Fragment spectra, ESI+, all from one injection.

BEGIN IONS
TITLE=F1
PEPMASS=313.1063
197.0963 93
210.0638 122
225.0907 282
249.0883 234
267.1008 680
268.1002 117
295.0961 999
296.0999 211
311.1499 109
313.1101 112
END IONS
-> C18H17O5+; most likely C18H16O5 as [M+H]+. No structure assigned. A better scan would help confirm this. Estimated probability 0.77. It comes off at 3.5 min.
Annotated peaks: 197.0963 = C14H13O+ | 225.0907 = C15H13O2+ | 267.1008 = C17H15O3+ | 295.0961 = C18H15O4+ | 313.1101 = precursor

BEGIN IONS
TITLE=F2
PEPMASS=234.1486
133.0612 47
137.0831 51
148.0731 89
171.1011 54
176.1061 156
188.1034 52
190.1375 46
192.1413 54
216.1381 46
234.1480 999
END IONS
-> Composition C14H20NO2+; not identified further. It comes off at 3.4 min.

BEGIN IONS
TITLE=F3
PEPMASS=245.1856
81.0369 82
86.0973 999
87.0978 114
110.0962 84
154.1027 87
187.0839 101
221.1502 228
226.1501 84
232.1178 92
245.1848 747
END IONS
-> [M+H]+ of C12H24N2O3; a weak lead is Leucylleucine, CC(C)CC(N)C(=O)NC(CC(C)C)C(=O)O or something close to it. Likely class: Carboxylic acids and derivatives. Estimated probability 0.56. It comes off at 3.2 min.
Possible structures for C12H24N2O3 [M+H]+ (probability): Leucylleucine, CC(C)CC(N)C(=O)NC(CC(C)C)C(=O)O 26% | H-Leu-Ile-OH, CCC(C)C(NC(=O)C(N)CC(C)C)C(=O)O 9% | other 65%
Annotated peaks: 86.0973 = C5H12N+ | 110.0962 = C7H12N+ | 245.1848 = precursor

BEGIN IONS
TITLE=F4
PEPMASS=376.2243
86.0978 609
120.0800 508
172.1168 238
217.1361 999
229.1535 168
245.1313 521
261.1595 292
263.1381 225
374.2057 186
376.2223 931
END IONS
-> Composition C20H30N3O4+; not identified further. A better scan would help confirm this. It comes off at 3.1 min.

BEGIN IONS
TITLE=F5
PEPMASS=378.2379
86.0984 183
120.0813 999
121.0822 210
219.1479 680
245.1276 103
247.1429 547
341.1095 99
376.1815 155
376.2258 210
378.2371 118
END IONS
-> C20H32N3O4+; most likely C20H31N3O4 as [M+H]+. No structure assigned. Estimated probability 0.81. It comes off at 3.3 min.
Possible structures for C20H31N3O4 [M+H]+ (probability): Phe-Val-Leu, CC(C)CC(NC(=O)C(NC(=O)C(N)Cc1ccccc1)C(C)C)C(=O)O 20% | Phe-Val-Ile, CCC(C)C(NC(=O)C(NC(=O)C(N)Cc1ccccc1)C(C)C)C(=O)O 16% | Leu-Phe-Val, CC(C)CC(N)C(=O)NC(Cc1ccccc1)C(=O)NC(C(=O)O)C(C)C 3% | other 61%
Annotated peaks: 120.0813 = C8H10N+ | 245.1276 = C14H17N2O2+ | 247.1429 = C14H19N2O2+ | 378.2371 = precursor

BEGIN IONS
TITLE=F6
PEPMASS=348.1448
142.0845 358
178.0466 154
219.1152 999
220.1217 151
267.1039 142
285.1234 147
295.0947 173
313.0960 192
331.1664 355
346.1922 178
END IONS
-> Tentative composition C18H22NO6+. A better scan would help confirm this. It comes off at 3.5 min.

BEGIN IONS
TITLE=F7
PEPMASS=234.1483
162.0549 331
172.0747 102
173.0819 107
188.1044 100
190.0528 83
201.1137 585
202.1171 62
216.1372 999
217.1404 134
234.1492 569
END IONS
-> Composition C14H20NO2+; not identified further. A better scan would help confirm this. Estimated probability 0.98. It comes off at 3.3 min.
Annotated peaks: 162.0549 = C9H8NO2+ | 172.0747 = C11H10NO+ | 216.1372 = C14H18NO+ | 234.1492 = precursor

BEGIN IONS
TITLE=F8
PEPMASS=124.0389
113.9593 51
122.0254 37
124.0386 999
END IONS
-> Tentative composition C6H6NO2+. A better scan would help confirm this. It comes off at 3.4 min.

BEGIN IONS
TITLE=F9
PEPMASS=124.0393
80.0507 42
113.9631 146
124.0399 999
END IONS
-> Composition C6H6NO2+; not identified further. A better scan would help confirm this. It comes off at 3.4 min.

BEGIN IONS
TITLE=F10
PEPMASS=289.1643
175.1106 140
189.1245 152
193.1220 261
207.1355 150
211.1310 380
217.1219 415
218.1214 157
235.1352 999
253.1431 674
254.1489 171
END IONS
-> Tentative composition C14H25O6+. It comes off at 3.3 min.

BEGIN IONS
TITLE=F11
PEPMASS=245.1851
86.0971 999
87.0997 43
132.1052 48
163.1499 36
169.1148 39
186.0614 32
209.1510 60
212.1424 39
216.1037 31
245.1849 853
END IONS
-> [M+H]+ of C12H24N2O3; a weak lead is Leucylleucine, CC(C)CC(N)C(=O)NC(CC(C)C)C(=O)O or something close to it. Likely class: Carboxylic acids and derivatives. Estimated probability 0.56. It comes off at 3.1 min.
Possible structures for C12H24N2O3 [M+H]+ (probability): Leucylleucine, CC(C)CC(N)C(=O)NC(CC(C)C)C(=O)O 30% | H-Leu-Ile-OH, CCC(C)C(NC(=O)C(N)CC(C)C)C(=O)O 10% | H-Ile-Leu-OH, CCC(C)C(N)C(=O)NC(CC(C)C)C(=O)O 6% | other 54%
Annotated peaks: 86.0971 = C5H12N+ | 245.1849 = precursor

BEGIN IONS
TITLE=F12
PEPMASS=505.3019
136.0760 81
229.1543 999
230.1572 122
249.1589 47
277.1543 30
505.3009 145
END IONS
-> [M+H]+ of C26H40N4O6; a weak lead is CCC(C)C(NC(=O)C1CCCN1C(=O)C(NC(=O)C(N)Cc1ccc(O)cc1)C(C)CC)C(=O)O or something close to it. Likely class: Polypeptides. Estimated probability 0.53. It comes off at 3.1 min.
Possible structures for C26H40N4O6 [M+H]+ (probability): CCC(C)C(NC(=O)C1CCCN1C(=O)C(NC(=O)C(N)Cc1ccc(O)cc1)C(C)CC)C(=O)O 38% | CCC(C)C(NC(=O)C1CCCN1C(=O)C(CC(C)C)NC(=O)C(N)Cc1ccc(O)cc1)C(=O)O (in silico) 3% | CCC(C)C(NC(=O)C(N)Cc1ccc(O)cc1)C(=O)N1CCCC1C(=O)NC(CC(C)C)C(=O)O (in silico) 3% | other 56%
Annotated peaks: 136.0760 = C8H10NO+ | 229.1543 = C11H21N2O3+ | 249.1589 = C14H21N2O2+ | 505.3009 = precursor

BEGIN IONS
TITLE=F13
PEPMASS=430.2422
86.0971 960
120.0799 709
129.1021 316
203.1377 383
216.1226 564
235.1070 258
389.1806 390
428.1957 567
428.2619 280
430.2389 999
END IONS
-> Low-mass fragments fit 129.1021 C6H13N2O+, 120.0799 C8H10N+, 86.0971 C5H12N+. Formula: undetermined. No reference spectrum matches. It comes off at 3.2 min.

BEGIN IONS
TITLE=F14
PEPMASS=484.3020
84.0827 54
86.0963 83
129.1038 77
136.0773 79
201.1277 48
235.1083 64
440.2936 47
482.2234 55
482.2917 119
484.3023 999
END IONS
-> Low-mass fragments fit 86.0963 C5H12N+. Formula: undetermined. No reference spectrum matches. It comes off at 3.6 min.

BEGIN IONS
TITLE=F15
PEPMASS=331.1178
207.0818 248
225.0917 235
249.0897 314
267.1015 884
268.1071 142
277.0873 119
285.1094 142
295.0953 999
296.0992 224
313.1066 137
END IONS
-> C18H19O6+; most likely C18H18O6 as [M+H]+. No structure assigned. A better scan would help confirm this. Estimated probability 0.74. It comes off at 3.5 min.
Annotated peaks: 225.0917 = C15H13O2+ | 249.0897 = C17H13O2+ | 267.1015 = C17H15O3+ | 295.0953 = C18H15O4+ | 313.1066 = C18H17O5+

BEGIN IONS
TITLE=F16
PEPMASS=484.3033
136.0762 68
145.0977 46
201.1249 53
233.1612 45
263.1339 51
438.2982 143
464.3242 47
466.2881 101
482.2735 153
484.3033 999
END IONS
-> Precursor loses CH2O2 to 438.2982. Low-mass fragments fit 136.0762 C8H10NO+. Formula: undetermined. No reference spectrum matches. It comes off at 3.6 min.

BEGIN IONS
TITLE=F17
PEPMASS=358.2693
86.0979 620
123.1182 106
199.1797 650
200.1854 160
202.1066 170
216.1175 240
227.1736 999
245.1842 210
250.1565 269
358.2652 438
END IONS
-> Composition C18H36N3O4+; not identified further. A better scan would help confirm this. It comes off at 3.2 min.

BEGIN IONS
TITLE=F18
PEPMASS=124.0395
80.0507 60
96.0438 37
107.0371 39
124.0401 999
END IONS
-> C6H6NO2+; most likely C6H5NO2 as [M+H]+. No structure assigned. Estimated probability 0.94. It comes off at 3.6 min.
Possible structures for C6H5NO2 [M+H]+ (probability): nicotinic acid, O=C(O)c1cccnc1 48% | Isonicotinic acid, O=C(O)c1ccncc1 24% | other 28%
Annotated peaks: 96.0438 = C5H6NO+ | 107.0371 = C6H5NO+• | 124.0401 = precursor

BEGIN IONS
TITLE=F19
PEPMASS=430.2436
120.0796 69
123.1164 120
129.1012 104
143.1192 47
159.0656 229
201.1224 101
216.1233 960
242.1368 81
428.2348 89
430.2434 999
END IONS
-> Tentatively COC(=O)CCC(=O)OCCN1C(C)(C)CC(OC(=O)CCC(=O)OC)CC1(C)C (C21H35NO8, [M+H]+). Likely class: Carboxylic acids and derivatives. A better scan would help confirm this. Estimated probability 0.63. It comes off at 3.1 min.
Possible structures for C21H35NO8 [M+H]+ (probability): COC(=O)CCC(=O)OCCN1C(C)(C)CC(OC(=O)CCC(=O)OC)CC1(C)C 63% | other 37%
Annotated peaks: 123.1164 = C9H15+ | 159.0656 = C7H11O4+ | 216.1233 = C10H18NO4+ | 430.2434 = precursor

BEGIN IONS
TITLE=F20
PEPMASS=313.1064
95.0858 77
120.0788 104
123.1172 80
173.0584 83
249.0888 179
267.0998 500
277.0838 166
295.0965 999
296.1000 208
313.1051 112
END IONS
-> Precursor loses H2O to 295.0965, CH2O2 to 267.0998. Low-mass fragments fit 123.1172 C9H15+, 95.0858 C7H11+. Candidate ion formulas, none certain: C10H21N2O7S+ (score 0.09, explains 39%); C13H18ClN4O3+ (score 0.08, explains 50%). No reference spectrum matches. It comes off at 3.5 min.

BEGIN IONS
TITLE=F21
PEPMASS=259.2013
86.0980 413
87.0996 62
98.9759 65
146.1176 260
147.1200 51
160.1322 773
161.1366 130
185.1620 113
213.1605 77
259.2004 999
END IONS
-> C13H27N2O3+; most likely C13H26N2O3 as [M+H]+. No structure assigned. Likely class: Carboxylic acids and derivatives. A better scan would help confirm this. Estimated probability 0.85. It comes off at 3.2 min.
Annotated peaks: 146.1176 = C7H16NO2+ | 160.1322 = C8H18NO2+ | 213.1605 = C11H21N2O2+ | 259.2004 = precursor

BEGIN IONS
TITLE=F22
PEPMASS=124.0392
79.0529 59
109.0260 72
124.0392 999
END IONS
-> Tentative composition C6H6NO2+. A better scan would help confirm this. It comes off at 3.6 min.

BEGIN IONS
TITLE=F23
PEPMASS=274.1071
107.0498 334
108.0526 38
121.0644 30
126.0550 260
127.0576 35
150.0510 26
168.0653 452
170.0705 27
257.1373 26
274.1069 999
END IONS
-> Likely COc1ccc(CNc2cc(C(=O)O)ccc2O)cc1 (C15H15NO4, [M+H]+). Estimated probability 0.79. It comes off at 3.2 min.
Possible structures for C15H15NO4 [M+H]+ (probability): COc1ccc(CNc2cc(C(=O)O)ccc2O)cc1 79% | 3-[(4-hydroxyphenyl)methylamino]-4-methoxybenzoic acid, COc1ccc(C(=O)O)cc1NCc1ccc(O)cc1 3% | other 18%
Annotated peaks: 107.0498 = C7H7O+ hydroxybenzyl | 121.0644 = C8H9O+ methoxybenzyl | 126.0550 = C6H8NO2+ | 168.0653 = C8H10NO3+ (*CNc1cc(C(=O)O)ccc1O) | 274.1069 = precursor

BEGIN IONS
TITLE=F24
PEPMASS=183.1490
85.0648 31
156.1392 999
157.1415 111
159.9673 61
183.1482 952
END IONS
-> Composition C10H19N2O+; not identified further. A better scan would help confirm this. It comes off at 3.5 min.

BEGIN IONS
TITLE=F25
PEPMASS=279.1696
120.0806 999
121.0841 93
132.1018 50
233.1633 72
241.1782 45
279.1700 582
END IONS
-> [M+H]+ of C15H22N2O3; a weak lead is Phenylalanylisoleucine, CCC(C)C(NC(=O)C(N)Cc1ccccc1)C(=O)O or something close to it. Likely class: Carboxylic acids and derivatives. A better scan would help confirm this. Estimated probability 0.53. It comes off at 3.4 min.
Annotated peaks: 120.0806 = C8H10N+ | 132.1018 = C6H14NO2+ | 279.1700 = precursor

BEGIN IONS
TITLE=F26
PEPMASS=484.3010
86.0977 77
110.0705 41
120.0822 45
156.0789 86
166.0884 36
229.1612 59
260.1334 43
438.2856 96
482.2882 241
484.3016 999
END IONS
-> Low-mass fragments fit 110.0705 C5H8N3+. Formula: undetermined. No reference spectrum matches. It comes off at 3.6 min.

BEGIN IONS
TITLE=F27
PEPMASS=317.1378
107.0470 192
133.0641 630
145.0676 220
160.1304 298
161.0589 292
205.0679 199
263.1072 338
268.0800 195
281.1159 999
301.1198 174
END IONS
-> C18H21O5+; most likely C18H20O5 as [M+H]+. No structure assigned. Some main peaks are unassigned, so the spectrum may be mixed. It comes off at 3.3 min.

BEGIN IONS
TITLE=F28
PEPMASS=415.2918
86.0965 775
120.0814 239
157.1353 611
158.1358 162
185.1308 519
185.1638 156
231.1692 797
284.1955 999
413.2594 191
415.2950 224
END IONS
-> C20H39N4O5+; most likely C20H38N4O5 as [M+H]+. No structure assigned. A better scan would help confirm this. Estimated probability 0.71. It comes off at 3.2 min.
Annotated peaks: 86.0965 = C5H12N+ | 120.0814 = C8H10N+ | 185.1638 = C10H21N2O+ | 231.1692 = C11H23N2O3+ | 284.1955 = C14H26N3O3+ | 415.2950 = precursor

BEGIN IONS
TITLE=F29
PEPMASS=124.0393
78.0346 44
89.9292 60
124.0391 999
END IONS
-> Composition C6H6NO2+; not identified further. A better scan would help confirm this. It comes off at 3.5 min.

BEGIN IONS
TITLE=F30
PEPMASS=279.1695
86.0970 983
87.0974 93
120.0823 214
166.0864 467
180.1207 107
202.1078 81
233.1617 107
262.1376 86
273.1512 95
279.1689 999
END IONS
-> C15H23N2O3+; most likely C15H22N2O3 as [M+H]+. No structure assigned. Estimated probability 0.88. It comes off at 3.3 min.
Possible structures for C15H22N2O3 [M+H]+ (probability): H-Leu-Phe-OH, CC(C)CC(N)C(=O)NC(Cc1ccccc1)C(=O)O 10% | H-Ile-Phe, CCC(C)C(N)C(=O)NC(Cc1ccccc1)C(=O)O 4% | other 86%
Annotated peaks: 86.0970 = C5H12N+ | 166.0864 = C9H12NO2+ | 279.1689 = precursor

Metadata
Sample origin: Mus musculus
Instrument: maXis
Preparation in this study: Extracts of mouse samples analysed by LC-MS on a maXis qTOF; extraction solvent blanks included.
Dataset: Steatohepatitis progresses to cancer via immunosuppression of HCC
Tags: HCC, NAFLD, NASH
Accession: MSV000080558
